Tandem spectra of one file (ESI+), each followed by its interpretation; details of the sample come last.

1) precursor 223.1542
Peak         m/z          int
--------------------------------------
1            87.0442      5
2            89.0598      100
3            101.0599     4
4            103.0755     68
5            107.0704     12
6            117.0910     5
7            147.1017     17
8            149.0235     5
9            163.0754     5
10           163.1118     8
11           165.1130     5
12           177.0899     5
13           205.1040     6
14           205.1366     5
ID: By mass alone: 147.1017 C7H15O3+, 107.0704 C4H11O3+, 103.0755 C5H11O2+, 89.0598 C4H9O2+. No formula scored well. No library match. tR 3.2 min.

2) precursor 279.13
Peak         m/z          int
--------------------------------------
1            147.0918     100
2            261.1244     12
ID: No formula scored well. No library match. tR 3.2 min.

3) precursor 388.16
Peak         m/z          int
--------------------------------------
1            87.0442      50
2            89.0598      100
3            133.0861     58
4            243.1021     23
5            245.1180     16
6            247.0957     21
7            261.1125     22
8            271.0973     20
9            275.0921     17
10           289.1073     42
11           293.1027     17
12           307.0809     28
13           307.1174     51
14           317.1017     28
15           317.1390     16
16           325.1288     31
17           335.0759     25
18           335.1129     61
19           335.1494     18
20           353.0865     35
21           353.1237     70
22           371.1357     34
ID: By mass alone: 133.0861 C6H13O3+, 89.0598 C4H9O2+, 87.0442 C4H7O2+. No formula scored well. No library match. tR 3.2 min.

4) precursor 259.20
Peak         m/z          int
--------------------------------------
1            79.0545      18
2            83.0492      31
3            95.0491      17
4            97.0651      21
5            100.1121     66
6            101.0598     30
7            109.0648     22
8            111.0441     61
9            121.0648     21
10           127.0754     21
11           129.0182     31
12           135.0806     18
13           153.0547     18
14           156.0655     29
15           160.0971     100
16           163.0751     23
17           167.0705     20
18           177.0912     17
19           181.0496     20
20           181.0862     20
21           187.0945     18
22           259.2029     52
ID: By mass alone: 160.0971 C7H14NO3+, 127.0754 C7H11O2+, 101.0598 C5H9O2+, 100.1121 C6H14N+, 97.0651 C6H9O+, 83.0492 C5H7O+. No formula scored well. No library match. tR 3.2 min.

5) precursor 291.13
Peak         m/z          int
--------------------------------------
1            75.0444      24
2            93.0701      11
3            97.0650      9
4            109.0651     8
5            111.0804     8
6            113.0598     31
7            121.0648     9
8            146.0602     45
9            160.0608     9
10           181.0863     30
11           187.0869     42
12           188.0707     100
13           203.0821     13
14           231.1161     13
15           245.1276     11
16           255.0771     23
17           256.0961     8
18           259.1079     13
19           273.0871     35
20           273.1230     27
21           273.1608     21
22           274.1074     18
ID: By mass alone: 160.0608 C6H10NO4+, 121.0648 C8H9O+, 113.0598 C6H9O2+, 111.0804 C7H11O+, 109.0651 C7H9O+, 97.0650 C6H9O+, 93.0701 C7H9+, 75.0444 C3H7O2+. No formula scored well. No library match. tR 3.2 min.

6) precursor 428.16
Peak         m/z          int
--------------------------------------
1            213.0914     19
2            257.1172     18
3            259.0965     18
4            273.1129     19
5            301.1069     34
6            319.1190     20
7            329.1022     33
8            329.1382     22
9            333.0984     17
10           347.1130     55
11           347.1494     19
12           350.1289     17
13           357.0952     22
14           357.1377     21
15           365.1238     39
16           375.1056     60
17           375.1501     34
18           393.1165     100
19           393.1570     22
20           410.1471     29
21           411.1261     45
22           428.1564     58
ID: Likely metal adduct ion. A better scan would help confirm this. tR 3.2 min.

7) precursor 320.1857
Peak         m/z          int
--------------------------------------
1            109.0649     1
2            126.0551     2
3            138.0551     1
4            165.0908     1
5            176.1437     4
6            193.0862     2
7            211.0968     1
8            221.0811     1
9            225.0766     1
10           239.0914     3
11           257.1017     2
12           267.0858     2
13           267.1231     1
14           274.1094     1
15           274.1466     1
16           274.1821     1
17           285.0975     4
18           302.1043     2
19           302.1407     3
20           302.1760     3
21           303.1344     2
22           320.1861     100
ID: By mass alone: 138.0551 C7H8NO2+, 126.0551 C6H8NO2+, 109.0649 C7H9O+. No formula scored well. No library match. tR 3.2 min.

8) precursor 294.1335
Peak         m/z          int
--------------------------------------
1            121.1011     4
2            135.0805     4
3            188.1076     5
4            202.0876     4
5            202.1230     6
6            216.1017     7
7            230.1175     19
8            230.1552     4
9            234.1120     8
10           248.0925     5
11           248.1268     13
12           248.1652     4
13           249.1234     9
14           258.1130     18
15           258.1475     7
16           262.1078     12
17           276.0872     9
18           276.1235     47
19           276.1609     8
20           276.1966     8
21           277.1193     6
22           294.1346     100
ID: By mass alone: 135.0805 C9H11O+, 121.1011 C9H13+. No formula scored well. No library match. tR 3.2 min.

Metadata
Source given for the study: environmental samples
Acquired on: Q Exactive
Preparation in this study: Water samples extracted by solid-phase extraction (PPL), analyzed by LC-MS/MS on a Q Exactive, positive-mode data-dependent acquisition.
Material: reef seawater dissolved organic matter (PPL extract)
Setting: coral reef, Moorea
Extract: solid-phase extraction (PPL)
Title: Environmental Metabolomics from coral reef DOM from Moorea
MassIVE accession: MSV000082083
